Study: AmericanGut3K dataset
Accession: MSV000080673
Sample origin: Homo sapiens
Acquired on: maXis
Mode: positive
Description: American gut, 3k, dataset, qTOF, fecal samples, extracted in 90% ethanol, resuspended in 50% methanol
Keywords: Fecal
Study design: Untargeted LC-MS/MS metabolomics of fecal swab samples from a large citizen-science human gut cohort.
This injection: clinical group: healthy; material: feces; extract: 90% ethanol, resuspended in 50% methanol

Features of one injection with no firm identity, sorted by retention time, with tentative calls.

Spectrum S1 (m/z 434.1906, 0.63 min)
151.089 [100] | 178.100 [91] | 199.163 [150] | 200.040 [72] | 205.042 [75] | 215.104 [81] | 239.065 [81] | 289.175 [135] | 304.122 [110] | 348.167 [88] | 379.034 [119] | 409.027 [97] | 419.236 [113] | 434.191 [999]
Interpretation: Tentative composition C25H28N3O2S+. A better scan would help confirm this.

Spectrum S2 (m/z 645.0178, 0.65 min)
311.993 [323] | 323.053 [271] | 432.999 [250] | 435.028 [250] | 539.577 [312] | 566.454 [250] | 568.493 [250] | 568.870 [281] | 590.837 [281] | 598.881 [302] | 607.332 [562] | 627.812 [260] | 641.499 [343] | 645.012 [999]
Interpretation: Reads as inorganic or metal-containing ion. Confidence 0.65.

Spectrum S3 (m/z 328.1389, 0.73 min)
85.028 [93] <C4H5O2+> | 116.072 [69] | 120.081 [221] <C8H10N+> | 127.037 [95] | 132.081 [121] <C9H10N+> | 166.089 [269] | 167.093 [74] | 179.089 [72] | 264.119 [102] | 268.162 [76] | 292.120 [165] | 310.128 [999] <C15H20NO6+ loss of H2O> | 311.140 [102] | 328.141 [104] <C15H22NO7+ precursor>
Interpretation: C15H22NO7+; most likely C15H21NO7 as [M+H]+. No structure assigned. Confidence 0.82.

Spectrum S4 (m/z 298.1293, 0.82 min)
92.056 [55] | 131.057 [112] | 132.078 [73] | 139.064 [62] | 152.051 [57] | 156.078 [68] | 221.985 [57] | 234.112 [210] <C13H16NO3+ loss of CH2O2 + H2O> | 235.113 [58] | 252.120 [85] | 262.105 [228] | 280.118 [999] <C14H18NO5+ loss of H2O> | 281.116 [104] | 298.128 [139] <C14H20NO6+ precursor>
Interpretation: C14H20NO6+; most likely C14H19NO6 as [M+H]+. No structure assigned. A better scan would help confirm this. Confidence 0.90.
Chance of each structure for C14H19NO6 [M+H]+: O=C(O)C(Cc1ccccc1)NCC(=O)C(O)C(O)CO (0.13); not listed (0.87)

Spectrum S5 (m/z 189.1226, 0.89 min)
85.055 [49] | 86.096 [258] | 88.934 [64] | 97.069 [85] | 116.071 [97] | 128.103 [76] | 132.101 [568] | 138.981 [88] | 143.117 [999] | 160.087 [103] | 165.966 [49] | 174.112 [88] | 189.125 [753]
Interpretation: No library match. Formula: undetermined. Losses from the precursor: CH2O2 to 143.117. Low-mass fragments fit 143.117 C7H15N2O+.

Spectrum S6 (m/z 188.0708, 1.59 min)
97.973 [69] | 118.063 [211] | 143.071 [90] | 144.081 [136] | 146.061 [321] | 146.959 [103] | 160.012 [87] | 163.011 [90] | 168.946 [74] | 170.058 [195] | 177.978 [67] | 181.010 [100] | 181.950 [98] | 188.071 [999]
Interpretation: The ion is C11H10NO2+.

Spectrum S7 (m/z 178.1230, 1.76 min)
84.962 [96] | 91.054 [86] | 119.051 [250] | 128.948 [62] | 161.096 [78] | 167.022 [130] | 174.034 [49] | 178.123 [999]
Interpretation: The ion is C11H16NO+. A better scan would help confirm this.

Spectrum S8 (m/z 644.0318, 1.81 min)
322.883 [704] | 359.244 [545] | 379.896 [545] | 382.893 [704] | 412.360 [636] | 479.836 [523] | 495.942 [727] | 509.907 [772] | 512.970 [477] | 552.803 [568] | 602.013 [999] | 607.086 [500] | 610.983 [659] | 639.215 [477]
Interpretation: Reads as inorganic or metal-containing ion. Confidence 0.65.

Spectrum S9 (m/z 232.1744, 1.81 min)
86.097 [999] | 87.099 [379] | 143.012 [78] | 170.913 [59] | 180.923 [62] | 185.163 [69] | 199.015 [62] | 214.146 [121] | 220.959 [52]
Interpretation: C11H23N2O3+; most likely C11H22N2O3 as [M+H]+. No structure assigned. Class: Carboxylic acids and derivatives. What was isolated is the M+1 isotope of that ion. Confidence 0.88.

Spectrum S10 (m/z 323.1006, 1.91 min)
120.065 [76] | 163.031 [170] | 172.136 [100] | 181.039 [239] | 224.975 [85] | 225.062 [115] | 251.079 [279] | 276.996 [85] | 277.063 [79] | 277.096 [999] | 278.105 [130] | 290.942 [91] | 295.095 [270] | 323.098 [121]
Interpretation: Tentative composition C11H20N2O7P+. A better scan would help confirm this.

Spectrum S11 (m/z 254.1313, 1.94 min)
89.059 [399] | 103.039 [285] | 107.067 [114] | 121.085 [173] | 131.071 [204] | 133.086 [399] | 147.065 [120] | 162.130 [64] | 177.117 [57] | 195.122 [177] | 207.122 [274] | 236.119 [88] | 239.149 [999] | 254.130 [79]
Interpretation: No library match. Formula: undetermined.

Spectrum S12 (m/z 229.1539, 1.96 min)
86.095 [387] | 116.071 [955] <C5H10NO2+> | 124.123 [50] | 128.951 [60] | 154.122 [64] | 163.945 [93] | 181.953 [54] | 194.091 [79] | 202.993 [56] | 204.961 [91] | 205.005 [66] | 207.106 [75] | 213.056 [60] | 229.153 [999] <C11H21N2O3+ precursor>
Interpretation: C11H21N2O3+; most likely C11H20N2O3 as [M+H]+. No structure assigned. Class: Carboxylic acids and derivatives. A better scan would help confirm this. Confidence 0.88.
Chance of each structure for C11H20N2O3 [M+H]+: H-Ile-Pro-OH, CCC(C)C(N)C(=O)N1CCCC1C(=O)O (0.08); Leucylproline, CC(C)CC(N)C(=O)N1CCCC1C(=O)O (0.07); not listed (0.85)

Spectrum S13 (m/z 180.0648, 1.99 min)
92.058 [57] | 105.033 [999] <C7H5O+ loss of C2H5NO2> | 113.971 [86] | 121.066 [105] | 139.953 [41] | 180.062 [242]
Interpretation: The ion is C9H10NO3+. A better scan would help confirm this. Confidence 0.93.

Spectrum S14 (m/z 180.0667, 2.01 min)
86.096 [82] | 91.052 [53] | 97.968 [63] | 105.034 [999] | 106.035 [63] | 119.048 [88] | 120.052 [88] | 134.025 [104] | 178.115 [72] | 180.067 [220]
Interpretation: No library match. Formula: undetermined. Losses from the precursor: C2H6O to 134.025, C2H5NO2 to 105.034. Low-mass fragments fit 86.096 C5H12N+.

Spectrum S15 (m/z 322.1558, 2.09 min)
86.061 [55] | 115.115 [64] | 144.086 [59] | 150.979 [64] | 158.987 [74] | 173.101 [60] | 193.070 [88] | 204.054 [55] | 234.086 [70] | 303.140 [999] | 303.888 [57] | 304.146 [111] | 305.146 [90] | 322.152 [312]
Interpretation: Tentative composition C19H20N3O2+. A better scan would help confirm this.

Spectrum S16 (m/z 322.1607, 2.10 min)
123.894 [63] | 171.136 [52] | 205.020 [48] | 207.073 [44] | 249.127 [45] | 256.020 [52] | 260.989 [40] | 293.050 [61] | 303.143 [999] <C12H21N3O6+•> | 304.150 [131] <C12H22N3O6+ loss of H2O> | 305.147 [73] | 320.081 [45] | 322.156 [371]
Interpretation: Tentative composition C12H24N3O7+. Another ion of the same compound would help confirm this. Confidence 0.77.

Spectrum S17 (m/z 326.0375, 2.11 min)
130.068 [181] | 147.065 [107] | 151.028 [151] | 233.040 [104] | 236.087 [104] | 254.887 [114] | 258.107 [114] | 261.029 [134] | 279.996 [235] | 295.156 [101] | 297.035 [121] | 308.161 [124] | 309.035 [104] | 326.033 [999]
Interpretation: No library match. Formula: undetermined. Losses from the precursor: C2H6O to 279.996. Low-mass fragments fit 147.065 C6H11O4+.

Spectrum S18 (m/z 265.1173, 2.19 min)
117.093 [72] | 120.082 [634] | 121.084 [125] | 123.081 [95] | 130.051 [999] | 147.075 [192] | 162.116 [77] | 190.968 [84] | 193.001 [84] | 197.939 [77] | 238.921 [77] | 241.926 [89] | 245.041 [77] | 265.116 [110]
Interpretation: Tentative composition C13H17N2O4+. A better scan would help confirm this.

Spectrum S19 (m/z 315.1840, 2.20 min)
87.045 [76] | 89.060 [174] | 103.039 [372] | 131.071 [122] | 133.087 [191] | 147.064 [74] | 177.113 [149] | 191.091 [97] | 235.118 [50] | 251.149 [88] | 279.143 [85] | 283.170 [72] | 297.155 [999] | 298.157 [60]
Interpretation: Reads as magnesium adduct ion (MgC15H31O3S+). Confidence 0.50.

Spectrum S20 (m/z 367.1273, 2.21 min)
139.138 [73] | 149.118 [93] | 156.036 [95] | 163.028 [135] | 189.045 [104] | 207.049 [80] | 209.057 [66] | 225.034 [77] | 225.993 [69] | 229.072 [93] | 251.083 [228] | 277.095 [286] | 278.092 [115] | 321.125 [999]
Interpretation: Tentative composition C20H19N2O5+. A better scan would help confirm this.

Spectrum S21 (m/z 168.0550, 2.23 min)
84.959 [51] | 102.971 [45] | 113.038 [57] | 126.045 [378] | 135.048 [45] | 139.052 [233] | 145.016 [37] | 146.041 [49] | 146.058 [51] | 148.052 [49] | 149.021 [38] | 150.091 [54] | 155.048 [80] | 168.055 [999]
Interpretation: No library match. Formula: undetermined. Losses from the precursor: C2H2O to 126.045.

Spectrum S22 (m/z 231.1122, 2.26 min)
102.055 [75] <C4H8NO2+> | 130.065 [208] <C9H8N+> | 143.074 [155] <C10H9N+•> | 144.082 [51] <C10H10N+ loss of C3H5NO2> | 154.070 [126] | 156.075 [91] | 157.093 [59] | 158.095 [945] | 159.100 [126] | 167.075 [65] | 168.080 [109] <C12H10N+ loss of CH5NO2> | 188.071 [360] <C11H10NO2+ loss of C2H5N> | 214.087 [534] <C13H12NO2+ loss of NH3> | 231.113 [999] <C13H15N2O2+ precursor>
Interpretation: Tentative composition C13H15N2O2+. A better scan would help confirm this. Confidence 0.90.

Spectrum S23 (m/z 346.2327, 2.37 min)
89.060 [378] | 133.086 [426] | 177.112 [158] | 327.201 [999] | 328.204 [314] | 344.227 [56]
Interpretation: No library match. Formula: undetermined. Low-mass fragments fit 133.086 C6H13O3+, 89.060 C4H9O2+. Commonly read as 133.086 (polyethylene glycol unit), 89.060 (polyethylene glycol unit), though other structures fit.

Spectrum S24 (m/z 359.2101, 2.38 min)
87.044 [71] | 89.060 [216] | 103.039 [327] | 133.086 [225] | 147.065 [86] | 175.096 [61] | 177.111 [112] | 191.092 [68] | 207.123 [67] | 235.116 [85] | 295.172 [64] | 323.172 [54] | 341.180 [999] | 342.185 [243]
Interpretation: Reads as magnesium adduct ion (MgC17H35O4S+). Confidence 0.81.

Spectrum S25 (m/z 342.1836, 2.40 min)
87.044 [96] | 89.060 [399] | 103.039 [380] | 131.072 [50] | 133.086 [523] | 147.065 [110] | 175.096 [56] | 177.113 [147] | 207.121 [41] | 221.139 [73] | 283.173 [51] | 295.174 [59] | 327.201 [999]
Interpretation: Reads as magnesium adduct ion (MgC18H28N3S+). Confidence 0.64.

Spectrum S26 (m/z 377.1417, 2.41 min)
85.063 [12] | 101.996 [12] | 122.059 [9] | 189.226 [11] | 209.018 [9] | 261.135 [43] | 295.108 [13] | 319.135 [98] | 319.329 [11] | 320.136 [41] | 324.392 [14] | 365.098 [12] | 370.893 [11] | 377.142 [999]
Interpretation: Tentative composition C14H26NaO10+.

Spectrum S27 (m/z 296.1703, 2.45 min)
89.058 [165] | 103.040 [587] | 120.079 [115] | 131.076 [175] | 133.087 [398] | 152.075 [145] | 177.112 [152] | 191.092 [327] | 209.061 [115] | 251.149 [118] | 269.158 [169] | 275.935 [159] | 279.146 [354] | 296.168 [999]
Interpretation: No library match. Formula: undetermined. Losses from the precursor: HCN to 269.158, CH3NO to 251.149.

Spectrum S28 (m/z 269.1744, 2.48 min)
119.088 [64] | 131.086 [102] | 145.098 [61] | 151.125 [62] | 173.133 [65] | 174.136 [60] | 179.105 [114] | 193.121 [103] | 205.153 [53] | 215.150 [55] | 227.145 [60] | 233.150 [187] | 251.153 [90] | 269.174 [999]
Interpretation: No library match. Formula: undetermined.

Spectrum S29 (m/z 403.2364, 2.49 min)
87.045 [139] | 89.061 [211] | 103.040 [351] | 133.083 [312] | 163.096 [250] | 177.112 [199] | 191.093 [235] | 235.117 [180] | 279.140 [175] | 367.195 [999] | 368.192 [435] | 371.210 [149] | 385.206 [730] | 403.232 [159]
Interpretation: Reads as metal adduct ion. Confidence 0.55.
